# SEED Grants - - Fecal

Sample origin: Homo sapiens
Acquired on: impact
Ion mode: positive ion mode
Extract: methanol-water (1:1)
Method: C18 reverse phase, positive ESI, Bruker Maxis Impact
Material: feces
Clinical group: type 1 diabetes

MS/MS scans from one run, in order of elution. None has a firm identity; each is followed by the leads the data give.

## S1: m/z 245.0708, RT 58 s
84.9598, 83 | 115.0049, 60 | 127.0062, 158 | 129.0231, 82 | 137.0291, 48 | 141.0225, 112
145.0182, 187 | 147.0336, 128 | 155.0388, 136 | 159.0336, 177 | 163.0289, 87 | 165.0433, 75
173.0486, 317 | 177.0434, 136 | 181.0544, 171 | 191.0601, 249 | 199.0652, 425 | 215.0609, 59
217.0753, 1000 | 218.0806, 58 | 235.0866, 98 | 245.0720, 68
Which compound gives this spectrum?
Reads as metal adduct ion. A better scan would help confirm this. (p = 0.82)

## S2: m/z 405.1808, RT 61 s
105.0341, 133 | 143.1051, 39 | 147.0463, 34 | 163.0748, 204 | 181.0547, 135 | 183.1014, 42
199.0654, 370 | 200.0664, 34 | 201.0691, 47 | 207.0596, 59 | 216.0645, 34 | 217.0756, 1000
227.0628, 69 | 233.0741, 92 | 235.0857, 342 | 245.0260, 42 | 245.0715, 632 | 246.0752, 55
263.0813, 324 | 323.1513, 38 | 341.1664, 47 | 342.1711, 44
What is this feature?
Tentative formulas, best first: C24H25N2O4+, score 0.26.

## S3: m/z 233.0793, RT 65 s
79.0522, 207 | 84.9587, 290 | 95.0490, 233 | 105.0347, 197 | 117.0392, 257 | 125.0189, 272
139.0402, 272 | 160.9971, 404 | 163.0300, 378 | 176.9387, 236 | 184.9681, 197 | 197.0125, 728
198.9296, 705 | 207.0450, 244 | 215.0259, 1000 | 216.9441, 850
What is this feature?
Ion formula probably C11H14NaO4+. Another ion of the same compound would help confirm this. Some main peaks are unassigned, so the spectrum may be mixed.

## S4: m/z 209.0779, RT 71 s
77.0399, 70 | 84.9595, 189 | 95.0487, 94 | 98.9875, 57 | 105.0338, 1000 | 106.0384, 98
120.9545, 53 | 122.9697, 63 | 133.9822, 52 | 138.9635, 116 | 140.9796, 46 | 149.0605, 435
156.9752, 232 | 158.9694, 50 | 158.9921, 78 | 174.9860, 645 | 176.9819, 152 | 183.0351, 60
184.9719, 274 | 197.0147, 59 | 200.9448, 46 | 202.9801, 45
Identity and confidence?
Reads as inorganic or metal-containing ion. A better scan would help confirm this. (p = 0.77)

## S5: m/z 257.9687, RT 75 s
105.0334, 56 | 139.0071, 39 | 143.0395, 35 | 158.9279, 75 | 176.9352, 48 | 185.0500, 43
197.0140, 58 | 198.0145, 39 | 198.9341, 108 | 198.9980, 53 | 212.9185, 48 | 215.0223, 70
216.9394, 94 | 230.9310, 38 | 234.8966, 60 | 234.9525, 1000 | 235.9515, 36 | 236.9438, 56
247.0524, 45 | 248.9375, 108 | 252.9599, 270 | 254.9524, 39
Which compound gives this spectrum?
Reads as inorganic or metal-containing ion. (p = 0.80)

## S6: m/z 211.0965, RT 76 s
77.0377, 105 = C6H5+ phenyl | 84.9591, 228 | 95.0483, 101 = C6H7O+ (C5H8O3 lost) | 105.0335, 1000 = C7H5O+ benzoyl | 105.0697, 49 = C8H9+ (C3H6O4 lost) | 106.0382, 67
106.9609, 41 | 107.0861, 44 = C8H11+ (C3H4O4 lost) | 125.9856, 35 | 133.9797, 75 | 139.0057, 35 | 142.9848, 119
149.0606, 471 = C9H9O2+ (piece *CCOC(=O)c1ccccc1) | 150.0613, 41 | 152.9528, 40 | 157.0184, 47 | 160.9921, 47 | 167.0392, 40
174.9865, 101 | 176.9871, 76 | 187.0181, 35 | 201.0437, 60
Best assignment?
[M+H]+ of C11H14O4, probably 2-(2-Hydroxyethoxy)ethyl benzoate, O=C(OCCOCCO)c1ccccc1. (p = 0.70).
Ranked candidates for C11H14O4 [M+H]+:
2-(2-Hydroxyethoxy)ethyl benzoate, O=C(OCCOCCO)c1ccccc1 0.70
none of these 0.30

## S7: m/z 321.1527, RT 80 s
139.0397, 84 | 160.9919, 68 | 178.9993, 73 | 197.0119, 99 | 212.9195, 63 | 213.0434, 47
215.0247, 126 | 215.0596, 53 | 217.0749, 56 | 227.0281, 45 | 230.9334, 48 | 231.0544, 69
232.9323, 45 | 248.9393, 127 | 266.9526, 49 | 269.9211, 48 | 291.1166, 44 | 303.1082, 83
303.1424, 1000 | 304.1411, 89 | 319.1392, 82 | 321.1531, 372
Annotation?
Neutral losses: H2O to 303.1424. Tentative formulas, best first: C14H25O8+, score 0.31; C15H21N4O4+, score 0.13.

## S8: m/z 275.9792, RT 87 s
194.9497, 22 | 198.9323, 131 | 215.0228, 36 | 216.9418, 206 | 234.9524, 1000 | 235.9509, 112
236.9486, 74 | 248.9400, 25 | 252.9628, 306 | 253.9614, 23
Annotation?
Reads as inorganic or metal-containing ion. (p = 0.80)

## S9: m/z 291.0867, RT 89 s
98.9751, 79 | 111.0434, 61 = C6H7O2+ (piece *c1ccc(O)c(O)c1) | 119.0480, 71 = C8H7O+ (C7H8O5 lost) | 123.0435, 478 = C7H7O2+ (C8H8O4 lost) | 139.0389, 1000 = C7H7O3+ (C8H8O3 lost) | 146.9972, 52
147.0454, 289 = C9H7O2+ (C6H8O4 lost) | 161.0599, 162 = C10H9O2+ (C5H6O4 lost) | 165.0554, 94 = C9H9O3+ (C6H6O3 lost) | 179.0030, 92 | 179.0748, 80 | 197.0124, 128
207.0646, 94 = C11H11O4+ (C4H4O2 lost) | 215.0245, 129 | 217.0791, 116 | 227.0234, 92 | 233.0799, 71 = C13H13O4+ (C2H2O2 lost) | 234.9528, 67
243.0555, 85 | 258.9605, 57 | 259.1172, 270 | 261.0642, 107
Best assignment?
[M+H]+ of C15H14O6, probably epicatechin, Oc1cc(O)c2c(c1)OC(c1ccc(O)c(O)c1)C(O)C2. Class: Flavonoids. (p = 0.76).
Ranked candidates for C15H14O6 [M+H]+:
epicatechin, Oc1cc(O)c2c(c1)OC(c1ccc(O)c(O)c1)C(O)C2 0.76
Oc1cc(O)c(CC2OC2c2ccc(O)c(O)c2)c(O)c1 0.03
none of these 0.21

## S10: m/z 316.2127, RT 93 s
84.0817, 23 | 85.0658, 27 | 99.0431, 44 = C5H7O2+ | 105.0338, 468 = C7H5O+ | 106.0369, 44 | 115.0402, 48 = C5H7O3+
139.0394, 37 | 144.0668, 22 | 149.0603, 1000 = C9H9O2+ (C7H21NO3 lost) | 150.0629, 131 | 158.9286, 28 | 159.0656, 190 = C7H11O4+ (C9H19NO lost)
176.0918, 56 = C7H14NO4+ (C9H16O lost) | 215.0596, 21 | 216.1237, 337 = C10H18NO4+ (C6H12O lost) | 266.9552, 23 | 316.2130, 84 = precursor
What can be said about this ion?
Tentatively COC(=O)CCC(=O)OCCN1C(C)(C)CC(O)CC1(C)C or a related isomer (C16H29NO5, [M+H]+). (p = 0.52).
Ranked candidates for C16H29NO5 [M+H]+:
COC(=O)CCC(=O)OCCN1C(C)(C)CC(O)CC1(C)C 0.41
C=C(CC(=O)OC)OOCCN1C(C)(C)CC(O)CC1(C)C 0.07
COC(=O)CCC(=O)OCCN1C(C)(C)CCC(O)C1(C)C 0.05
none of these 0.47

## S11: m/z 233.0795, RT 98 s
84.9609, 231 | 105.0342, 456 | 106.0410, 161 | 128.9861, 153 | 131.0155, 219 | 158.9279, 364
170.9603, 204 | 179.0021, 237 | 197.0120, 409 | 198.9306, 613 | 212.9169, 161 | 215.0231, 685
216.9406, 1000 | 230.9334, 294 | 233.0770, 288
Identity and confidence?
The ion is C11H14NaO4+. Another ion of the same compound would help confirm this. Some main peaks are unassigned, so the spectrum may be mixed.

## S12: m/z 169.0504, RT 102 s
68.9979, 120 = C3HO2+ (C5H8O2 lost) | 81.0345, 61 = C5H5O+ (C3H4O3 lost) | 84.9598, 936 | 88.9534, 55 | 97.0063, 52 | 98.0371, 59
102.9704, 216 | 109.0263, 39 | 111.0077, 1000 = C5H3O3+ (C3H6O lost) | 111.0420, 40 | 124.0155, 66 | 126.0312, 422
133.9817, 39 | 141.0542, 407 = C7H9O3+ (CO lost) | 151.0369, 44 | 158.9916, 40
Identity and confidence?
[M+H]+ of C8H8O4; best candidate, uncertain: 2,6-Dimethoxyquinone, COC1=CC(=O)C=C(OC)C1=O. Class: Organooxygen compounds. (p = 0.58).
Ranked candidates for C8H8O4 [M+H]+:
2,6-Dimethoxyquinone, COC1=CC(=O)C=C(OC)C1=O 0.58
2,5-Dimethoxy-1,4-benzoquinone, COC1=CC(=O)C(OC)=CC1=O 0.14
4,5-dimethoxycyclohexa-3,5-diene-1,2-dione, COC1=CC(=O)C(=O)C=C1OC 0.05
3,5-dimethoxycyclohexa-3,5-diene-1,2-dione, COC1=CC(=O)C(=O)C(OC)=C1 0.04
none of these 0.19

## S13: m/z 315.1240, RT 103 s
84.9604, 28 | 105.0336, 395 = C7H5O+ benzoyl | 149.0602, 1000 = C9H9O2+ (piece *CCOC(=O)c1ccccc1) | 150.0634, 110 | 194.9511, 23 | 215.0220, 25
294.9168, 34 | 312.9340, 26
Annotation?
[M+H]+ of C18H18O5, probably Diethylene glycol dibenzoate, O=C(OCCOCCOC(=O)c1ccccc1)c1ccccc1. A better scan would help confirm this. (p = 0.87).
Ranked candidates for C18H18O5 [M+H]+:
Diethylene glycol dibenzoate, O=C(OCCOCCOC(=O)c1ccccc1)c1ccccc1 0.87
none of these 0.13

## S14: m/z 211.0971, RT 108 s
77.0391, 51 = C6H5+ (C5H10O4 lost) | 84.9592, 247 | 95.0485, 169 = C6H7O+ (C5H8O3 lost) | 102.9711, 48 | 105.0338, 1000 = C7H5O+ (C4H10O3 lost) | 106.0358, 72
133.9808, 85 | 138.9664, 40 | 142.9853, 67 | 149.0597, 338 = C9H9O2+ (C2H6O2 lost) | 150.0631, 50 | 151.0411, 55 = C8H7O3+ (C3H8O lost)
157.0161, 56 | 158.9653, 42 | 168.9767, 47 | 174.9845, 136 | 175.9763, 52 | 176.9845, 113
194.9908, 94 | 197.0076, 55 | 203.0611, 41
What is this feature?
[M+H]+ of C11H14O4; best candidate, uncertain: 2-(2-Hydroxyethoxy)ethyl benzoate, O=C(OCCOCCO)c1ccccc1. Class: Benzene and substituted derivatives. A better scan would help confirm this. (p = 0.68).
Ranked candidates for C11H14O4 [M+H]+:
2-(2-Hydroxyethoxy)ethyl benzoate, O=C(OCCOCCO)c1ccccc1 0.68
none of these 0.32

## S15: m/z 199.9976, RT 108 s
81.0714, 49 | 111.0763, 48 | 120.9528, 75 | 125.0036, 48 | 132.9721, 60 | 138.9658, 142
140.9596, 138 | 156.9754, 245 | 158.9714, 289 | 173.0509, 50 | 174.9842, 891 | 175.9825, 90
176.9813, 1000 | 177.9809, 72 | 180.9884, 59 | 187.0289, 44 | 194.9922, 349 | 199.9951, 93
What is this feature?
Reads as inorganic or metal-containing ion. (p = 0.80)

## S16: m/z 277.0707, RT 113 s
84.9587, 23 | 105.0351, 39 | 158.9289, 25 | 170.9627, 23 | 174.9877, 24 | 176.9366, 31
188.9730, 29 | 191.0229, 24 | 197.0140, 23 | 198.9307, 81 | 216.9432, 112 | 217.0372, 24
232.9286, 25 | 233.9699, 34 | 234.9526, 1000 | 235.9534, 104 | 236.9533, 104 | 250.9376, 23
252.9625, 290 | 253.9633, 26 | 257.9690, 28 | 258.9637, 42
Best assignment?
Reads as inorganic or metal-containing ion. (p = 0.80)

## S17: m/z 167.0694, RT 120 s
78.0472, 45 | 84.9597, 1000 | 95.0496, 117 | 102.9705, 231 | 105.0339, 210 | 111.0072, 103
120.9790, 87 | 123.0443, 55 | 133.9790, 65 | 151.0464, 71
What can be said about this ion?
The ion is C9H11O3+. Some main peaks are unassigned, so the spectrum may be mixed.

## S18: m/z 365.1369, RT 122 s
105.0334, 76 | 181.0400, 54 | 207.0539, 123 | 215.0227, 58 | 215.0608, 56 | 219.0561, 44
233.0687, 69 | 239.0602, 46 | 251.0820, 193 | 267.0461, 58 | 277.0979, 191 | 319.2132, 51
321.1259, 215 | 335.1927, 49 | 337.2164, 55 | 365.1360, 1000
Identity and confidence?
The ion is C20H22NaO5+. Another ion of the same compound would help confirm this.

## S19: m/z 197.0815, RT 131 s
84.9597, 48 | 91.0536, 46 = C7H7+ (C3H6O4 lost) | 105.0368, 74 | 106.9944, 44 | 108.0209, 163 | 119.0455, 56
125.0019, 57 | 134.9434, 67 | 138.9629, 79 | 141.0553, 77 = C7H9O3+ (C3H4O lost) | 149.0611, 49 = C9H9O2+ (CH4O2 lost) | 151.0402, 1000 = C8H7O3+ (C2H6O lost)
152.0412, 56 | 156.9735, 151 | 158.9718, 111 | 174.0017, 44 | 174.9836, 512 | 175.9758, 68
176.9820, 185 | 178.9997, 46 | 192.9897, 45 | 194.9901, 65
Which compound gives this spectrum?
Ion formula probably C10H13O4+. (p = 0.64).
Ranked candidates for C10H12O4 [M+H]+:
Ethyl vanillate, CCOC(=O)c1ccc(O)c(OC)c1 0.29
none of these 0.71

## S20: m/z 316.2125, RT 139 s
81.0694, 114 = C6H9+ | 84.0816, 93 = C5H10N+ | 95.0491, 21 | 95.0861, 25 | 102.0916, 977 = C5H12NO+ | 103.0949, 61
105.0340, 398 = C7H5O+ | 106.0356, 45 | 115.0391, 96 = C5H7O3+ | 123.1173, 320 = C9H15+ (C7H15NO5 lost) | 124.1209, 35 | 128.1076, 139 = C7H14NO+ (C9H16O4 lost)
149.0605, 1000 = C9H9O2+ (C7H21NO3 lost) | 150.0644, 108 | 181.0518, 36 | 184.1691, 25 | 217.0381, 21 | 259.1164, 31
316.2147, 214 = precursor
Identity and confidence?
C16H30NO5+; most likely C16H29NO5 as [M+H]+. No structure assigned. (p = 0.88).
Ranked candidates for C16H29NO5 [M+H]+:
COC(=O)CCC(=O)OCCN1C(C)(C)CC(O)CC1(C)C 0.21
COC(=O)CCC(=O)OC1CC(C)(C)N(CCO)C(C)(C)C1 (in silico) 0.06
none of these 0.73

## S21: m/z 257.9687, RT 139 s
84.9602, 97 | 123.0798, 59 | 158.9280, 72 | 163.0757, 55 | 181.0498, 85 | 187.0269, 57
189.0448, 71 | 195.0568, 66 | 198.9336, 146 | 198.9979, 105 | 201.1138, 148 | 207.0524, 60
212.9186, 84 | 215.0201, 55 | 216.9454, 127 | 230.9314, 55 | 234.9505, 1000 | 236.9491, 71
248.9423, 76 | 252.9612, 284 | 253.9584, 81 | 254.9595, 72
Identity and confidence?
Reads as inorganic or metal-containing ion. (p = 0.80)

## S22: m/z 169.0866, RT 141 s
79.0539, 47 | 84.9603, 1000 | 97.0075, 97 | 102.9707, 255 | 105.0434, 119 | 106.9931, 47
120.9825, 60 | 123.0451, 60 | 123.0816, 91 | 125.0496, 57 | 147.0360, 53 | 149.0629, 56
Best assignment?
Ion formula probably C9H13O3+. Some main peaks are unassigned, so the spectrum may be mixed.
